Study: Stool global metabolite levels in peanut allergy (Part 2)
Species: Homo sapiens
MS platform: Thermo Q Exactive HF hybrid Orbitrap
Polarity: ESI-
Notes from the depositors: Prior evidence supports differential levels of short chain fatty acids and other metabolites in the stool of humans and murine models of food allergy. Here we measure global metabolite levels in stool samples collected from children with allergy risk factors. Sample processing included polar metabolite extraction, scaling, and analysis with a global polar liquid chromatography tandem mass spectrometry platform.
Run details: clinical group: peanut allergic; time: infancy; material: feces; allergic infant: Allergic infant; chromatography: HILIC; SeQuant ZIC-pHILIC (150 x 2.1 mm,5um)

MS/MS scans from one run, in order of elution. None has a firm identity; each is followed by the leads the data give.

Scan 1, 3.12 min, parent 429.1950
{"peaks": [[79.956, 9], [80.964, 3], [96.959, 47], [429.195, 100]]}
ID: Likely formula C21H34O7S ([M-H]-, ion C21H33O7S-).

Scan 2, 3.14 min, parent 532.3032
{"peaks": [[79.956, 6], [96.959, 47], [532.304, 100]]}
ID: Tentative composition C27H47O8S-. What was isolated is the M+1 isotope of that ion.

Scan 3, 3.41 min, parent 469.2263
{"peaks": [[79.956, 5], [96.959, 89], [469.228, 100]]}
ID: Likely formula C24H38O7S ([M-H]-, ion C24H37O7S-). Confidence 0.90.
Fragment ions: 96.959 HO4S-; 469.228 precursor

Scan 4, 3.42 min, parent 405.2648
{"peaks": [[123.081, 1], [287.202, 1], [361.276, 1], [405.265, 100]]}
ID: [M-H]- of C24H38O5; a weak lead is 7-Ketodeoxycholic acid, CC(CCC(=O)O)C1CCC2C3C(=O)CC4CC(O)CCC4(C)C3CC(O)C12C or something close to it. Confidence 0.64.
Fragment ions: 123.081 C8H11O-; 287.202 C19H27O2-; 361.276 C23H37O3-; 405.265 precursor
Chance of each structure for C24H38O5 [M-H]-: 7-Ketodeoxycholic acid, CC(CCC(=O)O)C1CCC2C3C(=O)CC4CC(O)CCC4(C)C3CC(O)C12C: 0.40; 3alpha,12beta-Dihydroxy-11-oxo-5beta-cholan-24-oic Acid, CC(CCC(=O)O)C1CCC2C3CCC4CC(O)CCC4(C)C3C(=O)C(O)C12C: 0.19; CC(CCC(=O)O)C1CCC2C3CCC4CC(O)CC(=O)C4(C)C3CC(O)C12C: 0.05; other: 0.36

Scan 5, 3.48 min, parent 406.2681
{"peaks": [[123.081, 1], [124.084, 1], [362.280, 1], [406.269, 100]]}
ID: Tentatively 3-Dehydrocholic acid, CC(CCC(=O)O)C1CCC2C3C(O)CC4CC(=O)CCC4(C)C3CC(O)C12C (C24H38O5, [M-H]-). Likely class: Steroids and steroid derivatives. What was isolated is the M+1 isotope of that ion. Confidence 0.59.

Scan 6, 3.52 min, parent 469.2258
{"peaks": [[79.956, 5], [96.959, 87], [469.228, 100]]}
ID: Likely formula C24H38O7S ([M-H]-, ion C24H37O7S-).

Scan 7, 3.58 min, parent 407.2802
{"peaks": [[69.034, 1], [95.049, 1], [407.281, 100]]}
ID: Likely cholic acid, CC(CCC(=O)O)C1CCC2C3C(O)CC4CC(O)CCC4(C)C3CC(O)C12C or a close isomer (C24H40O5, [M-H]-). Confidence 0.77.
Fragment ions: 69.034 C4H5O-; 95.049 C6H7O-; 407.281 precursor
Chance of each structure for C24H40O5 [M-H]-: cholic acid, CC(CCC(=O)O)C1CCC2C3C(O)CC4CC(O)CCC4(C)C3CC(O)C12C: 0.26; Negombatoperoxide a, CC(=CCCC1(C)CCC(C(C)C(=O)O)OO1)CCC12OC1(C)CCCC2(C)C: 0.11; avicholic acid, CC(CCC(=O)O)C1C(O)CC2C3C(O)CC4CC(O)CCC4(C)C3CCC21C: 0.05; 6a,12a-Dihydroxylithocholic acid, CC(CCC(=O)O)C1CCC2C3CC(O)C4CC(O)CCC4(C)C3CC(O)C12C: 0.04; CC(CCC(=O)O)C1CCC2C3C(O)CC4CC(O)CCC4(C)C3C(O)CC12C: 0.04; other: 0.50

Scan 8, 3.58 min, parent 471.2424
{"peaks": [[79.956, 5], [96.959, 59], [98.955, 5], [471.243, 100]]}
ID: [M-H]- of C24H40O7S; a weak lead is Chenodeoxycholic acid sulfate, CC(CCC(=O)O)C1CCC2C3C(OS(=O)(=O)O)CC4CC(O)CCC4(C)C3CCC12C or something close to it. Likely class: Steroids and steroid derivatives. Confidence 0.51.
Fragment ions: 96.959 HO4S-; 471.243 precursor
Chance of each structure for C24H40O7S [M-H]-: 3-Ketopetromyzonol sulfate, CC(CCCOS(=O)(=O)O)C1CCC2C3C(O)CC4CC(=O)CCC4(C)C3CC(O)C12C: 0.14; deoxycholic acid 12-sulfate, CC(CCC(=O)O)C1CCC2C3CCC4CC(O)CCC4(C)C3CC(OS(=O)(=O)O)C12C: 0.04; Chenodeoxycholic acid sulfate, CC(CCC(=O)O)C1CCC2C3C(OS(=O)(=O)O)CC4CC(O)CCC4(C)C3CCC12C: 0.04; Ursodeoxycholic acid 3-sulfate, CC(CCC(=O)O)C1CCC2C3C(O)CC4CC(OS(=O)(=O)O)CCC4(C)C3CCC12C: 0.04; deoxycholic acid sulfate, CC(CCC(=O)OS(=O)(=O)O)C1CCC2C3C(O)CC4CCCCC4(C)C3CC(O)C12C: 0.04; other: 0.70

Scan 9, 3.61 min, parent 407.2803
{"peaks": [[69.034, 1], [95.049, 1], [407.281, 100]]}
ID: Likely cholic acid, CC(CCC(=O)O)C1CCC2C3C(O)CC4CC(O)CCC4(C)C3CC(O)C12C or a close isomer (C24H40O5, [M-H]-). Confidence 0.77.
Fragment ions: 69.034 C4H5O-; 95.049 C6H7O-; 407.281 precursor
Chance of each structure for C24H40O5 [M-H]-: cholic acid, CC(CCC(=O)O)C1CCC2C3C(O)CC4CC(O)CCC4(C)C3CC(O)C12C: 0.26; Negombatoperoxide a, CC(=CCCC1(C)CCC(C(C)C(=O)O)OO1)CCC12OC1(C)CCCC2(C)C: 0.11; avicholic acid, CC(CCC(=O)O)C1C(O)CC2C3C(O)CC4CC(O)CCC4(C)C3CCC21C: 0.05; 6a,12a-Dihydroxylithocholic acid, CC(CCC(=O)O)C1CCC2C3CC(O)C4CC(O)CCC4(C)C3CC(O)C12C: 0.04; CC(CCC(=O)O)C1CCC2C3C(O)CC4CC(O)CCC4(C)C3C(O)CC12C: 0.04; other: 0.50

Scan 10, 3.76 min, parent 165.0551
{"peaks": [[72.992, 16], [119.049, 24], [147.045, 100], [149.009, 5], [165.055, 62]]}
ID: Tentative composition C9H9O3-. This spectrum alone may not be enough to confirm it. Confidence 0.55.
Fragment ions: 147.045 C9H7O2-; 165.055 precursor

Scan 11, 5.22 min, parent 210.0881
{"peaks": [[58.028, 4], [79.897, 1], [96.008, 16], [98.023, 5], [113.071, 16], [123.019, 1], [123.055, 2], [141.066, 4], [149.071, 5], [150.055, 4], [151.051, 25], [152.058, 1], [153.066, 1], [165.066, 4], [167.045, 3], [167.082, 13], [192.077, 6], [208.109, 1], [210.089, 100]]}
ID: Mass differences fit H2O to 192.077, HNCO to 167.082. No confident formula. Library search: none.

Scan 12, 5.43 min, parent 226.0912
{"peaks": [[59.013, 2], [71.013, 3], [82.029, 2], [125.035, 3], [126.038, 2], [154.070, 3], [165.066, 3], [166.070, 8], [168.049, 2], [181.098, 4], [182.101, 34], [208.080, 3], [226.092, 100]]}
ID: Tentative composition C10H13N2O4-. What was isolated is the M+1 isotope of that ion.

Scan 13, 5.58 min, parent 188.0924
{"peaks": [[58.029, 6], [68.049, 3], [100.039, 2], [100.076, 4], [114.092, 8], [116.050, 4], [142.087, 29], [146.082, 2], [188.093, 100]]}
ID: Mass differences fit CH2O2 to 142.087, C2H2O3 to 114.092. Ranked ion formulas (unconfirmed): C8H14NO4- 0.95. Assuming C8H14NO4-: assigned ions: 146.082 C6H12NO3-, 142.087 C7H12NO2-, 114.092 C6H12NO-. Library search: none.

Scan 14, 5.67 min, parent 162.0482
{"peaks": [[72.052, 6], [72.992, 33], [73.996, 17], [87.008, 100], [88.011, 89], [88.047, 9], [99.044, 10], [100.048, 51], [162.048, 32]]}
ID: Tentative composition C6H9O5-. What was isolated is the M+1 isotope of that ion.

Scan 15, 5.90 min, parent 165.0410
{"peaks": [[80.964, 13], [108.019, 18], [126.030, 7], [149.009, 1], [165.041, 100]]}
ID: Tentative composition C6H5N4O2-. This scan alone may not settle the call.

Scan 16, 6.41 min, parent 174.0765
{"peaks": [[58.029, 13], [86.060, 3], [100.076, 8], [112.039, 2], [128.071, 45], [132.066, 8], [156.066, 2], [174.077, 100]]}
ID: Mass differences fit C2H2O to 132.066, CH2O2 to 128.071, C2H2O3 to 100.076. Ranked ion formulas (unconfirmed): C7H12NO4- 0.91. Assuming C7H12NO4-: assigned ions: 132.066 C5H10NO3-, 128.071 C6H10NO2-. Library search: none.

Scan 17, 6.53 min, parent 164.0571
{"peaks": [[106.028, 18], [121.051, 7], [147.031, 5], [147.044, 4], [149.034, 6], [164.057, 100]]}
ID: Probably not a sample metabolite as such: magnesium adduct ion, MgC7H10NO2-. Confidence 0.58.

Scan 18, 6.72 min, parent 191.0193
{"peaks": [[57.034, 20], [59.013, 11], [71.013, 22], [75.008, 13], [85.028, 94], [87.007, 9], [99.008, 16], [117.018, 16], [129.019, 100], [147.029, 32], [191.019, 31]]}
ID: Tentative composition C6H7O7-. This spectrum alone may not be enough to confirm it.

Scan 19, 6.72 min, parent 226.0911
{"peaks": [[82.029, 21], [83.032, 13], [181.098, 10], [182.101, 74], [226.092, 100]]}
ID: Mass differences fit CO2 to 182.101. Ranked ion formulas (unconfirmed): C11H16NO2S- 0.31. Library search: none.

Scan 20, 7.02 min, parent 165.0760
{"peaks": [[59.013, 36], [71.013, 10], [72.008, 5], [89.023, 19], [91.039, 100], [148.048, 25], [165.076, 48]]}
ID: Tentative composition C9H10NO2-. What was isolated is the M+1 isotope of that ion.

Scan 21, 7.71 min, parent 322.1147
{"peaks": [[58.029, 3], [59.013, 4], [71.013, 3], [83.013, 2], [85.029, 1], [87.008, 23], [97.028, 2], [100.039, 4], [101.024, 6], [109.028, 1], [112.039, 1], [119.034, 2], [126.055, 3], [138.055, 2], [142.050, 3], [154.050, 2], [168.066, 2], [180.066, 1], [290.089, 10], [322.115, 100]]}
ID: Composition C12H20NO9-; not identified further.

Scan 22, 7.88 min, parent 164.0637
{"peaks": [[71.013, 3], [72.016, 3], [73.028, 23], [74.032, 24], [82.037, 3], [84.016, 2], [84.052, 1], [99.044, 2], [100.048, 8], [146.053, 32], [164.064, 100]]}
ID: Mass differences fit H2O to 146.053, CH2O2 + H2O to 100.048. No confident formula. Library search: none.
